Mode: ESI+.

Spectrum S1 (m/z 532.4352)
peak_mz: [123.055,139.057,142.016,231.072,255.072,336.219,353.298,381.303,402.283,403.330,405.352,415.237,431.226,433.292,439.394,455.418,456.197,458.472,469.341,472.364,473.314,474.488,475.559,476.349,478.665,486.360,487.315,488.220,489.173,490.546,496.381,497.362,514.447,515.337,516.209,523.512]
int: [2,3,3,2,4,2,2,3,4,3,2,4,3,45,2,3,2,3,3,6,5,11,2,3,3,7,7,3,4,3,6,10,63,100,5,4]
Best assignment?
Ion formula probably C33H58NO4+. This scan alone may not settle the call. Some main peaks are unassigned, so the spectrum may be mixed. RT 4618 s.

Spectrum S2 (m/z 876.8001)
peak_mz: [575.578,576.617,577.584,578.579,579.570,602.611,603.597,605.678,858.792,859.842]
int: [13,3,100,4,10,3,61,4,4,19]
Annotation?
Ion formula C55H106NO6+; adduct and structure open. This scan alone may not settle the call. RT 4603 s.

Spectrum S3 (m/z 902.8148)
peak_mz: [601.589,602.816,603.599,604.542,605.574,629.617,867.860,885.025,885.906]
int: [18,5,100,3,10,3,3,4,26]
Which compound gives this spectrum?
Ion formula probably C57H108NO6+. This scan alone may not settle the call. RT 4581 s.

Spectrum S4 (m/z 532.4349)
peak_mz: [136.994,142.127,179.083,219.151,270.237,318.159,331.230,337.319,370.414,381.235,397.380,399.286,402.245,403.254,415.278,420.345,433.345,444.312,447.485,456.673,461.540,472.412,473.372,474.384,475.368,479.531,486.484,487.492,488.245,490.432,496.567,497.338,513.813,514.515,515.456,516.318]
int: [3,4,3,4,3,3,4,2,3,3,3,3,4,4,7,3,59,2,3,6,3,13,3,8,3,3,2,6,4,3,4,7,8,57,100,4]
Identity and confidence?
Ion formula probably C33H58NO4+. This scan alone may not settle the call. RT 4554 s.

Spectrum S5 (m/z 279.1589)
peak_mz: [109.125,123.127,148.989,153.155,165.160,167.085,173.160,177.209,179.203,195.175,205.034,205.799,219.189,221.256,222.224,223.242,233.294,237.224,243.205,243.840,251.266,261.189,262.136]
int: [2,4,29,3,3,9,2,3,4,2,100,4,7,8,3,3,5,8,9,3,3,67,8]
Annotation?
Ion formula C16H23O4+; adduct and structure open. This scan alone may not settle the call. Some main peaks are unassigned, so the spectrum may be mixed. RT 4610 s.

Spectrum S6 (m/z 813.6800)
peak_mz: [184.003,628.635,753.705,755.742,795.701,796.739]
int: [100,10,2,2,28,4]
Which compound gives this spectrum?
Ion formula probably C47H94N2O6P+. This scan alone may not settle the call. RT 4578 s.

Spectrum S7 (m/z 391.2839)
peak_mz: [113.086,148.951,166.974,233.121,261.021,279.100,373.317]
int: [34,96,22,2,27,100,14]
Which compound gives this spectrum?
Ion formula probably C24H39O4+. This scan alone may not settle the call. Some main peaks are unassigned, so the spectrum may be mixed. RT 4615 s.

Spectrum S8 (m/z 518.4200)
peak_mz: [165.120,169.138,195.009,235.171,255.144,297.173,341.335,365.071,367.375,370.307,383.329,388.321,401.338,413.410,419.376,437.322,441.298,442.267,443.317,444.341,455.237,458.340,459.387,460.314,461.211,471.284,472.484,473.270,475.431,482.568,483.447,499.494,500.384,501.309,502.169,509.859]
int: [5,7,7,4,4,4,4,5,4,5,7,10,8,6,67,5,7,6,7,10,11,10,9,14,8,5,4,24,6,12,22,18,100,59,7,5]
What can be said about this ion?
Ion formula probably C32H56NO4+. RT 4574 s.

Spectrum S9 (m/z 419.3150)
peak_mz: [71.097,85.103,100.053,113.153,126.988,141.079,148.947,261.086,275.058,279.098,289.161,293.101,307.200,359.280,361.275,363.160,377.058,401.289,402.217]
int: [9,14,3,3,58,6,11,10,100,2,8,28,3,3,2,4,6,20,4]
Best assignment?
Ion formula probably C26H43O4+. Some main peaks are unassigned, so the spectrum may be mixed. RT 4594 s.

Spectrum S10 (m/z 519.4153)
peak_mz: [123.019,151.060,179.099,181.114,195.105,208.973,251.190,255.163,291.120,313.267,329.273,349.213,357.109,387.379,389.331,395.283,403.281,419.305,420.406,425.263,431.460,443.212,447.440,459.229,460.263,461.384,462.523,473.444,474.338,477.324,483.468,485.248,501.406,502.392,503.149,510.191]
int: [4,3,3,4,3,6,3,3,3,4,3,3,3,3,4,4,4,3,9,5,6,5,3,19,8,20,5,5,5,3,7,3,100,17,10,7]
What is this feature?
Ion formula probably C31H55N2O4+. RT 4631 s.
Assigned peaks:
- 501.406: C31H53N2O3+ loss of H2O

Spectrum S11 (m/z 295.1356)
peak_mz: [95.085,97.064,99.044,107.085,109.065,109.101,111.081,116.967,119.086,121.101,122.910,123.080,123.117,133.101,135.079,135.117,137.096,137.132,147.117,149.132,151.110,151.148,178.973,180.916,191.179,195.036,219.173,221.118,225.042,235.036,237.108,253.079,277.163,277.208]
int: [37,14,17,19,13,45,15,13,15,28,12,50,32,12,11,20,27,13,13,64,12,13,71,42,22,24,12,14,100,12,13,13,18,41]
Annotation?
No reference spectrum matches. Formula: undetermined. Fragments with one fitting formula: 151.148 C11H19+, 149.132 C11H17+, 147.117 C11H15+, 137.132 C10H17+, 135.117 C10H15+, 133.101 C10H13+, 123.117 C9H15+, 121.101 C9H13+, 119.086 C9H11+, 111.081 C7H11O+, 109.101 C8H13+, 109.065 C7H9O+, 107.085 C8H11+, 99.044 C5H7O2+, 95.085 C7H11+. RT 4595 s.

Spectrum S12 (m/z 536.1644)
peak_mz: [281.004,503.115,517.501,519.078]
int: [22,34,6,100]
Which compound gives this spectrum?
Likely siloxane background ion. This scan alone may not settle the call. RT 4548 s.

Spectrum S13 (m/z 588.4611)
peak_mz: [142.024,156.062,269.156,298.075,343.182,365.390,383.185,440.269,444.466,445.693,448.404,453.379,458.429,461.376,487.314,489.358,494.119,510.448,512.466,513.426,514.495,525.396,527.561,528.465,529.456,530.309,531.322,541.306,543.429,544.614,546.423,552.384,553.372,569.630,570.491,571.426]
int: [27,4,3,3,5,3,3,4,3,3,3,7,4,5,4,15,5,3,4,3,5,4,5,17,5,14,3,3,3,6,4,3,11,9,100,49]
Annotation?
Ion formula probably C36H62NO5+. This scan alone may not settle the call. RT 4623 s.

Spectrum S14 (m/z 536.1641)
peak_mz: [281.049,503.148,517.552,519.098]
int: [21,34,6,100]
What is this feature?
Likely siloxane background ion. This scan alone may not settle the call. RT 4621 s.

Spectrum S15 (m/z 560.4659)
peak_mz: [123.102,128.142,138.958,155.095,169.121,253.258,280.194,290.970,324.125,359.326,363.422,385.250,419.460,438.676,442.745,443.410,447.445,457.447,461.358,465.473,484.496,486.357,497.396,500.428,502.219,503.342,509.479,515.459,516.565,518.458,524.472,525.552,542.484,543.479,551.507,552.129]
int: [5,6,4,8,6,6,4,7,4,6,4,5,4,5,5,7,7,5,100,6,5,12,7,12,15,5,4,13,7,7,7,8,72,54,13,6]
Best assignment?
Ion formula probably C35H62NO4+. This scan alone may not settle the call. Some main peaks are unassigned, so the spectrum may be mixed. RT 4595 s.

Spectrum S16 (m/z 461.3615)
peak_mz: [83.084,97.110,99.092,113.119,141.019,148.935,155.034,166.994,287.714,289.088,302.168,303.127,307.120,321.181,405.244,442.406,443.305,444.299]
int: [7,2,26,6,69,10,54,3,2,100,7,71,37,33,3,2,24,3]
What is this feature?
Ion formula C29H49O4+; adduct and structure open. This scan alone may not settle the call. Some main peaks are unassigned, so the spectrum may be mixed. RT 4592 s.

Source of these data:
Species: Mus musculus
Acquired on: LTQ Orbitrap Velos
Study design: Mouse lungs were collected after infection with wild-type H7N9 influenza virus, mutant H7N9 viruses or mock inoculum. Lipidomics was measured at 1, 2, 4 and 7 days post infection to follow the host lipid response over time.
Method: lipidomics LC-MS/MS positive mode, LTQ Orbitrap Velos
Material: lung
Time: 7 days
Study: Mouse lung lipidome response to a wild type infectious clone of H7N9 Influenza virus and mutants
Tags: omics, lipidomics, H7N9
